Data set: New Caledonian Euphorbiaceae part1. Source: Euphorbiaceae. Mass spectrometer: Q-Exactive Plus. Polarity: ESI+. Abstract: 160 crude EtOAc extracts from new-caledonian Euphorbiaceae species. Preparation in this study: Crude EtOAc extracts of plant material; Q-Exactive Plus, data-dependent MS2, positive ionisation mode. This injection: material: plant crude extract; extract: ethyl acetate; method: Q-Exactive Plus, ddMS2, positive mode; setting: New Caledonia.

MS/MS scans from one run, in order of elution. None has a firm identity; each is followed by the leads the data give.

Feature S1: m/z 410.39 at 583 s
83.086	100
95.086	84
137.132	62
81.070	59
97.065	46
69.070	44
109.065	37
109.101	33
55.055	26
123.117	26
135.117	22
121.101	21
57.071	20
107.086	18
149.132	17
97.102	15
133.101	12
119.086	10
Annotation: Small ions: 149.132 C11H17+, 137.132 C10H17+, 123.117 C9H15+, 119.086 C9H11+, 109.101 C8H13+, 109.065 C7H9O+, 107.086 C8H11+, 97.102 C7H13+, 97.065 C6H9O+, 95.086 C7H11+, 83.086 C6H11+, 81.070 C6H9+, 69.070 C5H9+, 55.055 C4H7+.

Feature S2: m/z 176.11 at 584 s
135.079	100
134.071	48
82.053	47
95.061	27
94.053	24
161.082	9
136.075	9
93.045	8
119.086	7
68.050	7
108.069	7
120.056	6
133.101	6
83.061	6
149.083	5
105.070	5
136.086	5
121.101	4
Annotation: Unknown.

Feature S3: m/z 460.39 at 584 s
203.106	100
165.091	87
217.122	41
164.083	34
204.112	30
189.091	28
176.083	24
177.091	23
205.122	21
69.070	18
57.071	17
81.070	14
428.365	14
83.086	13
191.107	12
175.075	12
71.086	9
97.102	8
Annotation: Small ions: 97.102 C7H13+, 83.086 C6H11+, 81.070 C6H9+, 71.086 C5H11+, 69.070 C5H9+, 57.071 C4H9+.
